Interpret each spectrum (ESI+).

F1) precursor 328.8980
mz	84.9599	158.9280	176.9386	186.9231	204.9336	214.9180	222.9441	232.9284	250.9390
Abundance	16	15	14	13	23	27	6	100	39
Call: Reads as inorganic or metal-containing ion.

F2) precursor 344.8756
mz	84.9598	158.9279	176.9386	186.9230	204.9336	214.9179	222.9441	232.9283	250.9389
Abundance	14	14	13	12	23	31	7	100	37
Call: Reads as inorganic or metal-containing ion.

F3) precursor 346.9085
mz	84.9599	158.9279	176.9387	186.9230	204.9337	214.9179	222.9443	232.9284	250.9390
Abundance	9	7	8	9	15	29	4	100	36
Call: Reads as inorganic or metal-containing ion.

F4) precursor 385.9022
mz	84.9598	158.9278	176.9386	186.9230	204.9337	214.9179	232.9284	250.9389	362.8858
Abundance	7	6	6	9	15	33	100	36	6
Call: Reads as inorganic or metal-containing ion.

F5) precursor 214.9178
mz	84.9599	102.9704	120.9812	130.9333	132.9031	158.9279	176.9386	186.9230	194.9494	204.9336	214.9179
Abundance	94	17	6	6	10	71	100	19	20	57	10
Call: Reads as inorganic or metal-containing ion.

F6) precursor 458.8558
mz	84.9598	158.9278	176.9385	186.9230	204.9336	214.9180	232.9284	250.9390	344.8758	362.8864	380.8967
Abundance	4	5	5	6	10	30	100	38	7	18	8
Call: Reads as inorganic or metal-containing ion.

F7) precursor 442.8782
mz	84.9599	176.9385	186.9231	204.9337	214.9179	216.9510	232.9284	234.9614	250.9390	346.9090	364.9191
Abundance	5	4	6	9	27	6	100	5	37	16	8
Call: Reads as inorganic or metal-containing ion.

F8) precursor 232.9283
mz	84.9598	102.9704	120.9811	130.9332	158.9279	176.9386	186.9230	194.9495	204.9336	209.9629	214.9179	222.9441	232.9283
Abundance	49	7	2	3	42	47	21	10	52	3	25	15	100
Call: Reads as inorganic or metal-containing ion.

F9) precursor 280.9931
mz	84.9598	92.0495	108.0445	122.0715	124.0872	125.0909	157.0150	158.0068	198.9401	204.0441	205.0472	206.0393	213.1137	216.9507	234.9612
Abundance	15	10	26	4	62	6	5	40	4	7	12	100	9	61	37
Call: Formula: undetermined. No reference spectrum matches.

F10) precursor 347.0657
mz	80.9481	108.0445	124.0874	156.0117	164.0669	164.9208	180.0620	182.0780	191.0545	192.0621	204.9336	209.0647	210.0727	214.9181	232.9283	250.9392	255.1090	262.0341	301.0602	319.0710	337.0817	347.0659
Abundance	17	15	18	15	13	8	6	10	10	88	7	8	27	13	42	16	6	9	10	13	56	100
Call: Losses from the precursor: CO to 319.0710, CH2O2 to 301.0602. Small ions: 124.0874 C6H10N3+, 108.0445 C6H6NO+. Formula: undetermined. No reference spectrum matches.

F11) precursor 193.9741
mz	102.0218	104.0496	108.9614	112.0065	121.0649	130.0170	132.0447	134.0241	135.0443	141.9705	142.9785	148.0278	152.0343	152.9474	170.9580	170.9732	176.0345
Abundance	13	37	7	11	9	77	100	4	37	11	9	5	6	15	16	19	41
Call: Formula: undetermined. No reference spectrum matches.

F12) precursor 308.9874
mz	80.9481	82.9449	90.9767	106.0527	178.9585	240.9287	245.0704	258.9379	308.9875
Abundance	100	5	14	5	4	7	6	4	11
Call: The ion is C9H10KN4O2S2+. Another ion of the same compound would help confirm this. Some main peaks are unassigned, so the spectrum may be mixed.

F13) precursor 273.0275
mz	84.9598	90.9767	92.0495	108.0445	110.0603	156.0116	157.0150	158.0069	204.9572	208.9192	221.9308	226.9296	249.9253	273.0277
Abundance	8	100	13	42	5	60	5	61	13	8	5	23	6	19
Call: Small ions: 108.0445 C6H6NO+, 92.0495 C6H6N+. Formula: undetermined. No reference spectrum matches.

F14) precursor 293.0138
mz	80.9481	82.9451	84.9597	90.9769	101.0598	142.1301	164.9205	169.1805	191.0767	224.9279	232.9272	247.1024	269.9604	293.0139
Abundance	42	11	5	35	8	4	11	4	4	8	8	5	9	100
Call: Reads as inorganic or metal-containing ion.

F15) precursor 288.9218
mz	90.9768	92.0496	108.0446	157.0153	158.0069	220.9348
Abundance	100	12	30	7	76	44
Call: Formula: undetermined. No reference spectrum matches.

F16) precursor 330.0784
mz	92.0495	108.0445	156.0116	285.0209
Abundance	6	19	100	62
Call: Losses from the precursor: C2H7N to 285.0209. Small ions: 108.0445 C6H6NO+, 92.0495 C6H6N+. Tentative formulas, best first: C9H20N3O6S2+ 0.47. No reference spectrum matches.

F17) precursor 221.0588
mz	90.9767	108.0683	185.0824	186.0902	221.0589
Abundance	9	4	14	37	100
label	-	-	C10H9N4+ (loss of HCl)	C10H10N4+•	C10H10ClN4+ (precursor)
Call: Likely formula C10H9ClN4 ([M+H]+, ion C10H10ClN4+).
Candidates for C10H9ClN4 [M+H]+, with the chance of each: 4-N-(6-chloropyridazin-3-yl)benzene-1,4-diamine, Nc1ccc(Nc2ccc(Cl)nn2)cc1, p=7%; Nc1ccc(Nc2nccc(Cl)n2)cc1 (in silico), p=6%; 4-N-(5-chloropyrimidin-2-yl)benzene-1,4-diamine, Nc1ccc(Nc2ncc(Cl)cn2)cc1, p=6%; something else, p=81%

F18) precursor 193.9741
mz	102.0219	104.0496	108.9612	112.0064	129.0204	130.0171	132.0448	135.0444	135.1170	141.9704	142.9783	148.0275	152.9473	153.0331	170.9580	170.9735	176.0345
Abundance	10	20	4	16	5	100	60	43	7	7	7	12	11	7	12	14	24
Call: Formula: undetermined. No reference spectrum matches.

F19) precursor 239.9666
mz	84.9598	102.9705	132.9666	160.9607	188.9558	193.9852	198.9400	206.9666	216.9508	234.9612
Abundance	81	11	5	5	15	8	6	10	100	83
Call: Reads as inorganic or metal-containing ion.

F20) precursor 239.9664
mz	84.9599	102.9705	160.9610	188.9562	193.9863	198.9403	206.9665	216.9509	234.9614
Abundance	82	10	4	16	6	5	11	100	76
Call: Reads as inorganic or metal-containing ion.

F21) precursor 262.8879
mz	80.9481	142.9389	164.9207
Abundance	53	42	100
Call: Reads as inorganic or metal-containing ion.

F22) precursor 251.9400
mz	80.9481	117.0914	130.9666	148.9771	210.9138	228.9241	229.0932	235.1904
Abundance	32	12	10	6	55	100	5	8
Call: Reads as inorganic or metal-containing ion.

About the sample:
Acquired on: Q Exactive
Preparation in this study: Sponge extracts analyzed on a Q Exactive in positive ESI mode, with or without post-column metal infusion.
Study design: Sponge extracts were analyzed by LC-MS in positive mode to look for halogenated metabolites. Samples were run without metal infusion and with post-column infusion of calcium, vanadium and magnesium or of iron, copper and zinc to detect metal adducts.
Run type: pooled QC
Method: positive mode, V/Ca/Mg infusion
Project: 06102022 QE pos-mode
Tags: sponge, metal, halogen
